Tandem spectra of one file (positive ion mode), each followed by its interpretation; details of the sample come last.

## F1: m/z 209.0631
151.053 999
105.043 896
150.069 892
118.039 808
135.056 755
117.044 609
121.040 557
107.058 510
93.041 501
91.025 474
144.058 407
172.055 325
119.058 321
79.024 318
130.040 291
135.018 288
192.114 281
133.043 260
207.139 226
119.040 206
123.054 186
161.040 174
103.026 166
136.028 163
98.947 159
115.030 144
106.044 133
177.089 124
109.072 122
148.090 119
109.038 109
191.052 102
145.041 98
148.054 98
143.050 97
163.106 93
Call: Mass differences fit H2O to 191.052. Eluted at 2.3 min.

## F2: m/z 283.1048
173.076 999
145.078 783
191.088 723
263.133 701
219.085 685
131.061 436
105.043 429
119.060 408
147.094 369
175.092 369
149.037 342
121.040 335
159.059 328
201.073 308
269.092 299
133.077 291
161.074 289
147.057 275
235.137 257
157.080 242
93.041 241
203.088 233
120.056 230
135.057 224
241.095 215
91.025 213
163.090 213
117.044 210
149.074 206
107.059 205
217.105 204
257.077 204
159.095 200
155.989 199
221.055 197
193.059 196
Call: By mass alone: 119.060 C7H7N2+, 117.044 C7H5N2+. Eluted at 2.6 min.

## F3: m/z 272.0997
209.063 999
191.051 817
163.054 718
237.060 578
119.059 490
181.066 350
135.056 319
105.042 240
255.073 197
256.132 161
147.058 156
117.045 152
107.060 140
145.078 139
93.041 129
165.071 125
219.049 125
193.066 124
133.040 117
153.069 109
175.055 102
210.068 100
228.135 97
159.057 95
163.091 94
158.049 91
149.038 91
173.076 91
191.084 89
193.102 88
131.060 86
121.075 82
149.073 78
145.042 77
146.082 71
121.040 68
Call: Mass differences fit NH3 to 255.073. By mass alone: 146.082 C6H12NO3+, 131.060 C8H7N2+, 117.045 C7H5N2+, 107.060 C6H7N2+. Eluted at 2.3 min.

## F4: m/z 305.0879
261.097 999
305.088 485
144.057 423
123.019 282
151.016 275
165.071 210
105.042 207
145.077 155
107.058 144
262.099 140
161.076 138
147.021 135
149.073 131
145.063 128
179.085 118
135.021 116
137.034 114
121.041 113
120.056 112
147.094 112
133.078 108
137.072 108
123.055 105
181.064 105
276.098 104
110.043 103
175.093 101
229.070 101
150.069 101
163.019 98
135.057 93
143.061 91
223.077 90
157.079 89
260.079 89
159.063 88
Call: Mass differences fit CO2 to 261.097. By mass alone: 123.019 C5H3N2O2+, 120.056 C6H6N3+. Eluted at 2.8 min.

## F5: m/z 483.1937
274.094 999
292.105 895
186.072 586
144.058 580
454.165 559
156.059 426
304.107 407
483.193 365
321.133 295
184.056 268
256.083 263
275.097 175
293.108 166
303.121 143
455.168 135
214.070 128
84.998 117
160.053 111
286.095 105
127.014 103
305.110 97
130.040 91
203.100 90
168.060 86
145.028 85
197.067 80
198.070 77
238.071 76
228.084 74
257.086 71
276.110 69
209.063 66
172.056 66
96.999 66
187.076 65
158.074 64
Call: Reads as calcium adduct ion (CaC17H37N3O8S+). Eluted at 2.2 min.

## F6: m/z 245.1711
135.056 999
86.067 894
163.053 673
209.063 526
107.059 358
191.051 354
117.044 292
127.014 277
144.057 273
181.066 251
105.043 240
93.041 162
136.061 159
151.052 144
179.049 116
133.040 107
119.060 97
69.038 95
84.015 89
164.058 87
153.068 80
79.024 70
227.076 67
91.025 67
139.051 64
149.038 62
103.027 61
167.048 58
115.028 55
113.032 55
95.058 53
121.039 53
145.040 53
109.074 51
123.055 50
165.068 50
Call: Unassigned. Eluted at 2.3 min.

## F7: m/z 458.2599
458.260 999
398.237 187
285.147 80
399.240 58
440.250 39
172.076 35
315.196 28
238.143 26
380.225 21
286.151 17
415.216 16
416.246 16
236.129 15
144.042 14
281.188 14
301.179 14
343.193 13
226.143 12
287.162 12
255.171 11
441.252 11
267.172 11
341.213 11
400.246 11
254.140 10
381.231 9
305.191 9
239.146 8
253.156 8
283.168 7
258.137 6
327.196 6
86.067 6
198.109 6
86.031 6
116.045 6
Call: Mass differences fit H2O to 440.250, C2H4O2 to 398.237. Eluted at 2.7 min.

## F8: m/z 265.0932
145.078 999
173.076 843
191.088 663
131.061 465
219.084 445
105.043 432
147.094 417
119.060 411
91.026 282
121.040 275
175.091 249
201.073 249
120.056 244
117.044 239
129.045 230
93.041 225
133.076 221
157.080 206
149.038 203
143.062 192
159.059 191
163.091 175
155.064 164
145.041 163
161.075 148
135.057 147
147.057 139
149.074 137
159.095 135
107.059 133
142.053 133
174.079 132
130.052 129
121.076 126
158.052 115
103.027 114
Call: Fragment formulas: 131.061 C8H7N2+, 129.045 C8H5N2+, 121.040 C6H5N2O+, 120.056 C6H6N3+, 119.060 C7H7N2+, 117.044 C7H5N2+. Ion formula probably C11H13N4O4+. Some main peaks are unassigned, so the spectrum may be mixed. Eluted at 2.8 min.

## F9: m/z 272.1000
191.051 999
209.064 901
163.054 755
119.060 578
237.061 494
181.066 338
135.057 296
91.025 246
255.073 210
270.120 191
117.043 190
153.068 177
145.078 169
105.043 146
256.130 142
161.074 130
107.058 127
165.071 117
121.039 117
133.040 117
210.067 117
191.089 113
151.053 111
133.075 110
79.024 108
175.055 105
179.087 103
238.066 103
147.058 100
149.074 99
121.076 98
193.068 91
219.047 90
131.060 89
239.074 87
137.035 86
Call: Mass differences fit NH3 to 255.073. By mass alone: 131.060 C8H7N2+, 121.076 C7H9N2+, 119.060 C7H7N2+. Eluted at 2.3 min.

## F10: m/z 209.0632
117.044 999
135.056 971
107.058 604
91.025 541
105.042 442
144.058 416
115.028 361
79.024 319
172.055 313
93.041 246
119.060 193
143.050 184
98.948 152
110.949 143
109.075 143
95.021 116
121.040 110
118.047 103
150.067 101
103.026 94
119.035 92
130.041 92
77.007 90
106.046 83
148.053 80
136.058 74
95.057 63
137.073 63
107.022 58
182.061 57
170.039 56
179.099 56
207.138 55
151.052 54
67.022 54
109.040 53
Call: By mass alone: 109.040 C5H5N2O+. Eluted at 2.5 min.

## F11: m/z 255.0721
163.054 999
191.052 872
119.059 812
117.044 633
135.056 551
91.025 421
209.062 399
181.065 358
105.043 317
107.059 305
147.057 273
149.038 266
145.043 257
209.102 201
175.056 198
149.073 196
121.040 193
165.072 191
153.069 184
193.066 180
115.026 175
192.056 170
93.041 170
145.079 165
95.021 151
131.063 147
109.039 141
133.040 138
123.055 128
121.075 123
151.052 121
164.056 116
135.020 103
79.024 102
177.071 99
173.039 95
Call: By mass alone: 121.075 C7H9N2+, 117.044 C7H5N2+. Eluted at 2.3 min.

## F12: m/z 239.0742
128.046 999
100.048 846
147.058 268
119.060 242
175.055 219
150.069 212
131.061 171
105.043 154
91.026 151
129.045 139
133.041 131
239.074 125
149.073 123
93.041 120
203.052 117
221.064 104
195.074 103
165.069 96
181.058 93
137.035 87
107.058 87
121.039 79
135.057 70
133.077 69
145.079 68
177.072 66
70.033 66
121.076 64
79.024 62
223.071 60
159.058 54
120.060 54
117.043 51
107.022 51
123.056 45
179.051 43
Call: Mass differences fit H2O to 221.064, 2 H2O to 203.052. Eluted at 2.8 min.

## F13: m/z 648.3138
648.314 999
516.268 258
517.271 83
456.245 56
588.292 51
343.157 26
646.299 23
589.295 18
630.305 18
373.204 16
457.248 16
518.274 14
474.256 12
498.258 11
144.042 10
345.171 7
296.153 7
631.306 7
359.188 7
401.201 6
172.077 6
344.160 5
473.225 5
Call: Mass differences fit C2H4O2 to 588.292, C5H8O4 to 516.268. Eluted at 2.6 min.

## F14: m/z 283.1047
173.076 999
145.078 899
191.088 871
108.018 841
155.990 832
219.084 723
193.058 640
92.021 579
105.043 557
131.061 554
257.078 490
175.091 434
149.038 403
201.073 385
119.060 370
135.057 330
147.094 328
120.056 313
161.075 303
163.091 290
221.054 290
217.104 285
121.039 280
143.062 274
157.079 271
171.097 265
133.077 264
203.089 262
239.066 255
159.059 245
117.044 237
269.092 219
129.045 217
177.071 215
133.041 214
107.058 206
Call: By mass alone: 119.060 C7H7N2+, 117.044 C7H5N2+. Eluted at 2.6 min.

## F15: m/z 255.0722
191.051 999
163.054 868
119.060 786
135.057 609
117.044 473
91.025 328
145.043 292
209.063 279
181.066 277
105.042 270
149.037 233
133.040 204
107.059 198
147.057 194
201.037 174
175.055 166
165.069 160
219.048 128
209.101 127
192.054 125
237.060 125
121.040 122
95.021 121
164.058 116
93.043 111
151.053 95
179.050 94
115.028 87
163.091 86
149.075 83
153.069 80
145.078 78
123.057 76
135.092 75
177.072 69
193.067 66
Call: Mass differences fit H2O to 237.060. By mass alone: 135.092 C8H11N2+, 119.060 C7H7N2+, 117.044 C7H5N2+. Eluted at 2.4 min.

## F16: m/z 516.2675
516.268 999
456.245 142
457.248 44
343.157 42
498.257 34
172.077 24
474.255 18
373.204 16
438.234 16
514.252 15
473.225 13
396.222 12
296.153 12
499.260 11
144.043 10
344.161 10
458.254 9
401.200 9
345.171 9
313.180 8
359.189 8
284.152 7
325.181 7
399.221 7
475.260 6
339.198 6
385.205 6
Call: Mass differences fit H2O to 498.257, C2H2O to 474.255, C2H4O2 to 456.245. Eluted at 2.6 min.

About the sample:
Organism: Cortinarius cacaocolor
MS platform: impact HD
Setting: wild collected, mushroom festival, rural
Material: mushroom fruiting body tissue
Extract: methanol
Data set: Mount Pisgah Mushrooms 2019 Samples
